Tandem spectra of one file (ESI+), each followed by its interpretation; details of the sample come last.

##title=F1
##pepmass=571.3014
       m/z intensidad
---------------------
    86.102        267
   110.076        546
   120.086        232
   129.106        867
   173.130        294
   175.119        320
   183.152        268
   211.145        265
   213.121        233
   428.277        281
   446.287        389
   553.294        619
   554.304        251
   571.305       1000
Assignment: No annotation. RT = 3.8 min

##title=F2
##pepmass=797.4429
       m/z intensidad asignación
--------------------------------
   147.078         49
   212.105        192 C11H16O4+•
   214.120        203 C9H16N3O3+
   260.159         77
   325.185        162
   326.190         76
   327.200         58
   454.223         71
   471.255       1000
   472.261        207
   584.338         54 C21H46N9O10+
   651.378        137 C32H47N10O5+
   652.384         55
   797.453        220 C35H61N10O11+ precursor
Assignment: Tentative composition C35H61N10O11+. Estimated probability 0.75. RT = 3.8 min

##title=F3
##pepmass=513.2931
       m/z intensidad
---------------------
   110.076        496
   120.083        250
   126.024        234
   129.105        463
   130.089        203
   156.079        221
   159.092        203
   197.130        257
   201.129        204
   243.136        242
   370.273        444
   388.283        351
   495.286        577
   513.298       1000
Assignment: Precursor loses H2O to 495.286. By mass alone: 159.092 C10H11N2+. RT = 3.8 min

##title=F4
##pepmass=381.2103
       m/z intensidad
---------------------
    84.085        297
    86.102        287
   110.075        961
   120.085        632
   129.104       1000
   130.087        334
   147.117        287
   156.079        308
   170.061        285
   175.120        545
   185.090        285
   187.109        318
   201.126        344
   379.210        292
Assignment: Tentative composition C18H29N4O5+. A better scan would help confirm this. RT = 3.9 min

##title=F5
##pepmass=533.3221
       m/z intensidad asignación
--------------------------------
   126.025        953 C5H6N2S+•
   159.118        258  C12H15+
   175.112        146 C12H15O+
   185.134        144  C14H17+
   199.151        201 C12H23S+
   208.065        340 C7H14NO4S+
   213.161        179 C11H21N2O2+
   319.242        251
   337.250       1000 C19H33N2O3+
   338.255        196
   355.261        308 C19H35N2O4+
   462.265        640
   463.267        185
   480.276        506
Assignment: Tentatively taurohyocholic acid, CC(CCC(=O)NCCS(=O)(=O)O)C1CCC2C3C(O)C(O)C4CC(O)CCC4(C)C3CCC12C (C26H45NO7S, [M+NH4]+). Likely class: Steroids and steroid derivatives. Estimated probability 0.67. RT = 3.9 min.
Chance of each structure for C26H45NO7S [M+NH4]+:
  taurohyocholic acid, CC(CCC(=O)NCCS(=O)(=O)O)C1CCC2C3C(O)C(O)C4CC(O)CCC4(C)C3CCC12C, p=0.67
  CC(CCC(=O)NCCS(=O)(=O)O)C1CCC2C3(O)CCC4CC(O)CCC4(C)C3CC(O)C12C, p=0.05
  other, p=0.28

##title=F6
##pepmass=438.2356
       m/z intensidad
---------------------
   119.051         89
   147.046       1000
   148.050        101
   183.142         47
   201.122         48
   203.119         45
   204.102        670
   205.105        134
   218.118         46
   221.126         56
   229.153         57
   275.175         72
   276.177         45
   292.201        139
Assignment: Ion formula C25H32N3O4+; adduct and structure open. A better scan would help confirm this. RT = 4.0 min

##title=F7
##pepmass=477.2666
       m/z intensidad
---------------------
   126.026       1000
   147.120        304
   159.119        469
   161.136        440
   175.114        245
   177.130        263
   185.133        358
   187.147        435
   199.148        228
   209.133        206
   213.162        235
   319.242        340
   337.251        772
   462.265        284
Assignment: Tentative composition C24H37N4O6+. A better scan would help confirm this. RT = 4.1 min

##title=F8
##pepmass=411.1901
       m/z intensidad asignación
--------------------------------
   117.040         95
   145.031        317
   146.036         77
   147.045        427 C9H7O2+ coumaroyl acylium
   148.049         53
   149.062         58
   172.119         54
   173.129         42 C8H17N2O2+
   177.056       1000 C10H9O3+ feruloyl acylium
   178.060        195
   235.142         74
Assignment: [M+H]+ of C23H26N2O5, probably COc1cc(C=CC(=O)NCCCCNC(=O)C=Cc2ccc(O)cc2)ccc1O. Likely class: Cinnamic acids and derivatives. Estimated probability 0.76. RT = 4.2 min.
Chance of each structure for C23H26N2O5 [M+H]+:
  COc1cc(C=CC(=O)NCCCCNC(=O)C=Cc2ccc(O)cc2)ccc1O, p=0.76
  other, p=0.24

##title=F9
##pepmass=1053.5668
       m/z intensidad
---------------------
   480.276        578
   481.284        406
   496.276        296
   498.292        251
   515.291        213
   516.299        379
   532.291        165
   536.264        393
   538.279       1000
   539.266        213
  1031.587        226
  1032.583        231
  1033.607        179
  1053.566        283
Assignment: Ion formula C52H90N2NaO14S2+; adduct and structure open. A better scan would help confirm this. RT = 4.2 min

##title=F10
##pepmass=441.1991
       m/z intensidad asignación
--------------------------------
   117.037         77
   145.031        449
   146.035         49
   149.062         54
   177.056       1000 C10H9O3+
   178.059        134
Assignment: Tentatively Diferuloyl putrescine, COc1cc(C=CC(=O)NCCCCNC(=O)C=Cc2ccc(O)c(OC)c2)ccc1O or a related isomer (C24H28N2O6, [M+H]+). A better scan would help confirm this. Estimated probability 0.59. RT = 4.2 min.
Chance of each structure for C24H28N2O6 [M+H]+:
  Diferuloyl putrescine, COc1cc(C=CC(=O)NCCCCNC(=O)C=Cc2ccc(O)c(OC)c2)ccc1O, p=0.32
  COc1cc(C=CC(=O)N(CCCCN)C(=O)C=Cc2ccc(O)c(OC)c2)ccc1O, p=0.03
  other, p=0.65

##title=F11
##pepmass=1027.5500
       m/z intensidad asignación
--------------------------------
   462.263        275
   463.266         65
   478.261        115
   480.275        894
   481.278        158
   496.270       1000
   497.274        212
   498.284        244 C33H40NOS+
   499.287         45
   514.279        141 C33H40NO2S+
   515.281         67
   516.292         92 C36H38NO2+
Assignment: Tentative composition C52H87N2O14S2+. A better scan would help confirm this. Estimated probability 0.64. RT = 4.3 min

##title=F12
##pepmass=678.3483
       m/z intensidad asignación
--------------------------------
   110.076         61
   126.024        142
   143.121         67
   163.113         60 C11H15O+
   175.150         66  C13H19+
   208.065         69 C7H14NO4S+
   319.241         95
   337.250        481
   338.253        126
   462.265       1000
   463.270        180
   464.259        108 C26H40O5S+•
   480.275        151 C29H38NO5+
   481.279         72
Assignment: Tentatively CC(CCC(=O)NCCS(=O)(=O)O)C1CCC2C3C(O)CC4CC(OC5OC(CO)C(O)C(O)C5O)CCC4(C)C3CC(O)C12C or a related isomer (C32H55NO12S, [M+H]+). Likely class: Steroids and steroid derivatives. Estimated probability 0.52. RT = 4.3 min.
Chance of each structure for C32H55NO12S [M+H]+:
  CC(CCC(=O)NCCS(=O)(=O)O)C1CCC2C3C(O)CC4CC(OC5OC(CO)C(O)C(O)C5O)CCC4(C)C3CC(O)C12C, p=0.43
  other, p=0.57

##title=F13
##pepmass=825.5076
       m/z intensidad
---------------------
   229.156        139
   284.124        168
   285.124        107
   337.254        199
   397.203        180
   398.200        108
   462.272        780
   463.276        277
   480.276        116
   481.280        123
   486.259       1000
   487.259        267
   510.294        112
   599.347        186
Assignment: Unassigned. RT = 4.4 min

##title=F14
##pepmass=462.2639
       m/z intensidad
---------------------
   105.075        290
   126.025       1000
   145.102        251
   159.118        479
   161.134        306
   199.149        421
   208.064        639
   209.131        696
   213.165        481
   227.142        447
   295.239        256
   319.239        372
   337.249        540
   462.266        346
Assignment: Ion formula C26H40NO4S+; adduct and structure open. Another ion of the same compound would help confirm this. RT = 4.5 min

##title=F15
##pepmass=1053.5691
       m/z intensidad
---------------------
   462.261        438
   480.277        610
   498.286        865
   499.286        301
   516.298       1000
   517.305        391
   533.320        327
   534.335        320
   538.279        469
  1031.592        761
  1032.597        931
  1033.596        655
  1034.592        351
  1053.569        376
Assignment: Tentative composition C52H90N2NaO14S2+. RT = 4.6 min

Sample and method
Species: Mus musculus
Instrument: maXis 4G
Material: ileum
Treatment: taurocholic acid gavage
Extract: methanol-water (7:3)
Study: Bile acids gavage experiment
